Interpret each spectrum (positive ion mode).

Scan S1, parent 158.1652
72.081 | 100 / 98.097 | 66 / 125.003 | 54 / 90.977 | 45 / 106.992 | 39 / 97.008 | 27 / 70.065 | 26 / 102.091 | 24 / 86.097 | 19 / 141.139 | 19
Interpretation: C8H20N3+; most likely C8H19N3 as [M+H]+. No structure assigned. tR 4.8 min.

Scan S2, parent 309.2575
309.258 | 100 C23H33+ precursor / 145.102 | 55 C11H13+ / 91.890 | 36 / 149.133 | 15 C11H17+ / 91.887 | 15 / 121.102 | 12 C9H13+ / 159.117 | 9 C12H15+ / 93.070 | 7 C7H9+ / 156.077 | 7 / 161.132 | 7 C12H17+
Interpretation: Tentative composition C23H33+. May be an in-source fragment. Confidence 0.69. tR 4.7 min.

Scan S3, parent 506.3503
148.061 | 100 C5H10NO4+ / 130.050 | 57 C5H8NO3+ / 102.055 | 20 C4H8NO2+ / 84.045 | 20 C4H6NO+ / 488.339 | 17 C29H46NO5+ (loss of H2O) / 323.273 | 16 C24H35+ / 341.284 | 9 C24H37O+ / 81.070 | 9 C6H9+ / 489.341 | 8 / 324.277 | 8
Interpretation: Tentatively glutamylolithocholic acid, CC(CCC(=O)NC(CCC(=O)O)C(=O)O)C1CCC2C3CCC4CC(O)CCC4(C)C3CCC12C or a related isomer (C29H47NO6, [M+H]+). Confidence 0.51. tR 4.9 min.
Structure candidates for C29H47NO6 [M+H]+, most likely first: glutamylolithocholic acid, CC(CCC(=O)NC(CCC(=O)O)C(=O)O)C1CCC2C3CCC4CC(O)CCC4(C)C3CCC12C (0.28); not listed (0.72)

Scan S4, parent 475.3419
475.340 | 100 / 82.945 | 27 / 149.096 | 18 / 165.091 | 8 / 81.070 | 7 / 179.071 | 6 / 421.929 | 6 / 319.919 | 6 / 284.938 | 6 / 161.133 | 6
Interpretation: Tentative composition C29H47O5+. Another ion of the same compound would help confirm this. tR 5.1 min.

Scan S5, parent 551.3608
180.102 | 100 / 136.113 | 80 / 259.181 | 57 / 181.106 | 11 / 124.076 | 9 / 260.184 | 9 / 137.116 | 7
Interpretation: Fragments with one fitting formula: 136.113 C9H14N+, 124.076 C7H10NO+. No confident formula. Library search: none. tR 4.9 min.

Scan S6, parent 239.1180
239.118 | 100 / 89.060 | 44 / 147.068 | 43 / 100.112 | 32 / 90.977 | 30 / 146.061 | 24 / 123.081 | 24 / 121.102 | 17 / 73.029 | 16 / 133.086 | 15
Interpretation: Tentative composition C15H15N2O+. A better scan would help confirm this. tR 5.2 min.

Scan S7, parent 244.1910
226.181 | 100 C13H24NO2+ (loss of H2O) / 81.070 | 21 C6H9+ / 180.175 | 19 C12H22N+ (loss of CH2O2 + H2O) / 227.183 | 17 / 107.967 | 17 / 208.170 | 17 C13H22NO+ (loss of 2 H2O) / 169.086 | 16 / 95.086 | 14 C7H11+ / 163.148 | 13 C12H19+ (loss of CH7NO3) / 121.102 | 12 C9H13+
Interpretation: Likely N-Undecanoylglycine, CCCCCCCCCCC(=O)NCC(=O)O or a close isomer (C13H25NO3, [M+H]+). Confidence 0.71. tR 4.7 min.
Structure candidates for C13H25NO3 [M+H]+, most likely first: N-Undecanoylglycine, CCCCCCCCCCC(=O)NCC(=O)O (0.44); not listed (0.56)

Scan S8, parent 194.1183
194.118 | 100 C11H16NO2+ precursor / 135.117 | 85 C10H15+ (loss of CHNO2) / 89.060 | 78 / 135.044 | 46 C8H7O2+ (loss of C3H9N) / 149.060 | 22 C9H9O2+ (loss of C2H7N) / 130.017 | 19 / 149.962 | 18 / 172.978 | 16 / 93.070 | 15 C7H9+ / 58.066 | 15 C3H8N+
Interpretation: Tentative composition C11H16NO2+. Confidence 0.80. tR 5.3 min.
Structure candidates, most likely first: (3-carboxyphenyl)methyl-trimethylazanium, C[N+](C)(C)Cc1cccc(C(=O)O)c1 as [M]+ (0.30); (4-carboxyphenyl)methyl-trimethylazanium, C[N+](C)(C)Cc1ccc(C(=O)O)cc1 as [M]+ (0.17); 1,3-Benzodioxolylbutanamine, CCC(N)Cc1ccc2c(c1)OCO2 as [M+H]+ (0.07); not listed (0.46)

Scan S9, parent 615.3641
208.061 | 100 C10H10NO4+ / 162.055 | 67 C9H8NO2+ / 190.050 | 32 C10H8NO3+ / 355.263 | 24 C24H35O2+ / 209.064 | 12 / 163.058 | 8 / 356.267 | 5
Interpretation: Tentative composition C34H51N2O8+. Class: Steroids and steroid derivatives. Confidence 0.65. tR 4.8 min.

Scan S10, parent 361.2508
316.191 | 100 C19H26NO3+ (loss of C2H7N) / 86.097 | 61 C5H12N+ / 135.044 | 52 C8H7O2+ / 317.194 | 25 / 90.977 | 24 / 112.076 | 12 C6H10NO+ / 158.964 | 12 / 231.102 | 11 C14H15O3+ / 194.154 | 9 C12H20NO+ / 213.091 | 8
Interpretation: Tentatively Piperolein B, O=C(CCCCCCC=Cc1ccc2c(c1)OCO2)N1CCCCC1 (C21H29NO3, [M+NH4]+). Confidence 0.65. tR 5.1 min.

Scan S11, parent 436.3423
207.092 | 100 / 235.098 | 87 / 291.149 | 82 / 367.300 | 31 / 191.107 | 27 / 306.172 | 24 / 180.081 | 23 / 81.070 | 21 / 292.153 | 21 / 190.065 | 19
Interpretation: Tentative composition C26H46NO4+. A better scan would help confirm this. tR 5.0 min.

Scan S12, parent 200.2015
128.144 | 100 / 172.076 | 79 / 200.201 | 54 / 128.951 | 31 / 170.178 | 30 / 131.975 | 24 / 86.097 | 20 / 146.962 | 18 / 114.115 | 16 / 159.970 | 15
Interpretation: Tentative composition C12H26NO+. A better scan would help confirm this. tR 5.2 min.

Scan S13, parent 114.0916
72.081 | 100 C4H10N+ (loss of C2H2O) / 114.092 | 83 C6H12NO+ precursor / 71.029 | 52 / 70.066 | 35 C4H8N+ (loss of C2H4O) / 96.081 | 34 C6H10N+ (loss of H2O) / 58.066 | 20 C3H8N+ (loss of C3H4O) / 55.055 | 14 C4H7+ (loss of C2H5NO) / 80.035 | 12 / 98.097 | 12 / 74.097 | 8
Interpretation: C6H12NO+; most likely C6H11NO as [M+H]+. No structure assigned. Confidence 0.87. tR 5.1 min.
Structure candidates for C6H11NO [M+H]+, most likely first: 3-iminohexan-2-one, CCCC(=N)C(C)=O (0.08); 2-Acetylpyrrolidine, CC(=O)C1CCCN1 (0.05); 5-iminohexan-2-one, CC(=N)CCC(C)=O (0.03); not listed (0.84)

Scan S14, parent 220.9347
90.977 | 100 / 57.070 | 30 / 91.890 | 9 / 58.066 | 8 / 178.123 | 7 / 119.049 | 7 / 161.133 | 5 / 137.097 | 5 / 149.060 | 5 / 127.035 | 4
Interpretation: Reads as inorganic or metal-containing ion. A better scan would help confirm this. Confidence 0.78. tR 5.3 min.

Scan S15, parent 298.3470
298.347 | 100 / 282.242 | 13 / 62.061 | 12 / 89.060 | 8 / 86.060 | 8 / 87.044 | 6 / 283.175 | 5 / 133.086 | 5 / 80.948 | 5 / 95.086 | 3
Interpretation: Tentative composition C20H44N+. tR 5.3 min.

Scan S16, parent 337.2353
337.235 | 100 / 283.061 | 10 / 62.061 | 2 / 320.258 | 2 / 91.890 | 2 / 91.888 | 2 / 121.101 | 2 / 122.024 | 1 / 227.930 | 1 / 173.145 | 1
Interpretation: Tentative composition C18H34NaO4+. A better scan would help confirm this. tR 4.8 min.

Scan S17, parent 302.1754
135.044 | 100 C8H7O2+ / 72.081 | 85 C4H10N+ / 302.175 | 54 C18H24NO3+ precursor / 98.060 | 21 C5H8NO+ / 180.102 | 15 C10H14NO2+ / 180.139 | 13 C11H18NO+ / 136.048 | 11 / 213.091 | 8 C14H13O2+ (loss of C4H11NO) / 231.102 | 8 C14H15O3+ (loss of C4H9N) / 70.066 | 7 C4H8N+
Interpretation: Tentatively Piperamide-C7:1, O=C(CCCCC=Cc1ccc2c(c1)OCO2)N1CCCC1 (C18H23NO3, [M+H]+). Class: Benzodioxoles. Confidence 0.60. tR 4.8 min.
Structure candidates for C18H23NO3 [M+H]+, most likely first: Piperamide-C7:1, O=C(CCCCC=Cc1ccc2c(c1)OCO2)N1CCCC1 (0.60); not listed (0.40)

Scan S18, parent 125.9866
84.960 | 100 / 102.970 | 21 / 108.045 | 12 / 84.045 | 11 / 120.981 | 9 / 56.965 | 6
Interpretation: Likely calcium adduct ion: CaC3H4NO2+. Confidence 0.65. tR 5.2 min.

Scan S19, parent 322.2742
62.061 | 100 C2H8NO+ / 322.274 | 13 C20H36NO2+ precursor / 95.086 | 12 C7H11+ / 81.070 | 10 C6H9+ / 67.055 | 9 C5H7+ / 93.070 | 8 C7H9+ / 121.102 | 7 C9H13+ / 243.211 | 6 C18H27+ (loss of C2H9NO2) / 109.101 | 5 C8H13+ / 79.054 | 5 C6H7+
Interpretation: A weak lead: NAE 18:3, C20H35NO2, [M+H]+. Confidence 0.95. tR 4.7 min.

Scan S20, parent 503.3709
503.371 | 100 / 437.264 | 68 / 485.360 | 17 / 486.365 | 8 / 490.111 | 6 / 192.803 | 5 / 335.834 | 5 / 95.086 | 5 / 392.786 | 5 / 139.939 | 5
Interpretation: Losses from the precursor: H2O to 485.360. Fragments with one fitting formula: 95.086 C7H11+. No confident formula. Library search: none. tR 5.0 min.

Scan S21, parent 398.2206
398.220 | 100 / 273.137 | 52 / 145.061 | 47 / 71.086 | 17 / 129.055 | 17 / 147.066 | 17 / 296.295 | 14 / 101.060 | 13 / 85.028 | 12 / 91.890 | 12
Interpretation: Fragments with one fitting formula: 147.066 C6H11O4+, 145.061 C5H9N2O3+, 129.055 C6H9O3+, 101.060 C5H9O2+, 85.028 C4H5O2+, 71.086 C5H11+. No confident formula. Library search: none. tR 5.1 min.

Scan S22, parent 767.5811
357.279 | 100 C24H37O2+ / 358.282 | 23 / 339.268 | 14 C24H35O+ / 215.180 | 9 C16H23+ / 135.117 | 8 C10H15+ / 81.070 | 8 C6H9+ / 195.139 | 7 C12H19O2+ / 149.133 | 7 C11H17+ / 221.154 | 6 C14H21O2+ / 243.211 | 6 C18H27+
Interpretation: Tentatively CC(CCC(=O)OC1CCC2(C)C(CCC3C2CC(O)C2(C)C(C(C)CCC(=O)O)CCC32)C1)C1CCC2C3CCC4CC(O)CCC4(C)C3CC(O)C12C or a related isomer (C48H78O7, [M+H]+). Class: Steroids and steroid derivatives. Confidence 0.51. tR 5.0 min.

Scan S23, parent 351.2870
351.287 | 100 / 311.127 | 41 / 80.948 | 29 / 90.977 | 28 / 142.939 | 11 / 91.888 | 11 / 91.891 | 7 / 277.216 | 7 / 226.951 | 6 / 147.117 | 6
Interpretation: Fragments with one fitting formula: 147.117 C11H15+. No confident formula. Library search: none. tR 5.2 min.

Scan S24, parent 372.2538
372.254 | 100 C23H34NO3+ precursor / 123.044 | 38 C7H7O2+ / 72.081 | 15 C4H10N+ / 90.977 | 11 / 328.191 | 10 C20H26NO3+ (loss of C3H8) / 163.075 | 9 C10H11O2+ / 131.049 | 9 C9H7O+ / 98.060 | 9 C5H8NO+ / 95.086 | 7 C7H11+ / 149.060 | 5 C9H9O2+
Interpretation: C23H34NO3+; most likely C23H33NO3 as [M+H]+. No structure assigned. Class: Phenols. Confidence 0.88. tR 5.2 min.
Structure candidates for C23H33NO3 [M+H]+, most likely first: O=C(C=CC=CCCCCCCCCc1ccc(O)c(O)c1)N1CCCC1 (in silico) (0.17); not listed (0.83)

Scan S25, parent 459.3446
119.086 | 100 C9H11+ / 459.345 | 35 C27H48NaO4+ precursor / 135.081 | 22 C9H11O+ / 165.091 | 19 C10H13O2+ / 81.070 | 10 C6H9+ / 151.076 | 9 C9H11O2+ / 107.086 | 8 C8H11+ / 149.097 | 7 C10H13O+ / 109.101 | 7 C8H13+ / 447.933 | 7
Interpretation: Likely 5beta-cholestane-3alpha,7alpha,12alpha,26-tetrol, CC(CO)CCCC(C)C1CCC2C3C(O)CC4CC(O)CCC4(C)C3CC(O)C12C or a close isomer (C27H48O4, [M+Na]+). Class: Steroids and steroid derivatives. Another ion of the same compound would help confirm this. Confidence 0.79. tR 5.1 min.

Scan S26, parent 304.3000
304.300 | 100 C21H38N+ precursor / 91.054 | 48 C7H7+ / 212.238 | 28 C14H30N+ (loss of C7H8) / 180.102 | 18 / 58.066 | 12 C3H8N+ / 213.241 | 9 / 90.977 | 6 / 167.070 | 5 / 199.169 | 4 / 92.058 | 4
Interpretation: Likely Benzododecinium, CCCCCCCCCCCC[N+](C)(C)Cc1ccccc1 or a close isomer (C21H38N, [M]+). Class: Benzene and substituted derivatives. A better scan would help confirm this. Confidence 0.76. tR 5.0 min.
Structure candidates for C21H38N [M]+, most likely first: Benzododecinium, CCCCCCCCCCCC[N+](C)(C)Cc1ccccc1 (0.76); not listed (0.24)

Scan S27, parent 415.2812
415.282 | 100 C24H40NaO4+ precursor / 119.086 | 14 C9H11+ / 357.279 | 5 C24H37O2+ (loss of H3NaO2) / 215.180 | 1 C16H23+ / 81.070 | 1 C6H9+ / 135.117 | 1 C10H15+ / 107.086 | 1 C8H11+ / 121.101 | 1 C9H13+ / 109.101 | 1 C8H13+ / 175.148 | 1 C13H19+
Interpretation: Tentatively Deoxycholic acid, CC(CCC(=O)O)C1CCC2C3CCC4CC(O)CCC4(C)C3CC(O)C12C (C24H40O4, [M+Na]+). Confidence 0.64. tR 4.9 min.
Structure candidates for C24H40O4 [M+Na]+, most likely first: Deoxycholic acid, CC(CCC(=O)O)C1CCC2C3CCC4CC(O)CCC4(C)C3CC(O)C12C (0.64); not listed (0.36)

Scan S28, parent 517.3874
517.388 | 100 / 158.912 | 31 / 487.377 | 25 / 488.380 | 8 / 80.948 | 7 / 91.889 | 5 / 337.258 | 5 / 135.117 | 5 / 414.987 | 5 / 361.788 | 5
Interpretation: Losses from the precursor: CH2O to 487.377. Fragments with one fitting formula: 135.117 C10H15+. No confident formula. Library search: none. tR 4.8 min.

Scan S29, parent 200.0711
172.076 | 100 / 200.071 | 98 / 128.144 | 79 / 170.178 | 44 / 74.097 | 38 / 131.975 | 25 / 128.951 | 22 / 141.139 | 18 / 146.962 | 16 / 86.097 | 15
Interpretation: Tentative composition C12H10NO2+. The call may need more than this one scan. Some main peaks are unassigned, so the spectrum may be mixed. tR 5.2 min.

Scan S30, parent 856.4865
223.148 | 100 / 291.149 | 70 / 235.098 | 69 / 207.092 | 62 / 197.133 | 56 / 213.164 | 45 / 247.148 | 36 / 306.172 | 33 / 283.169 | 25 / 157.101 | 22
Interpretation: Fragments with one fitting formula: 157.101 C12H13+. No confident formula. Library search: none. tR 5.3 min.

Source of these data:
Organism: Homo sapiens
MS platform: Q Exactive
Preparation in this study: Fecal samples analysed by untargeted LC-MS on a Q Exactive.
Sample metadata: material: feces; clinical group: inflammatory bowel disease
Project: IBD Stool Samples Metabolomics
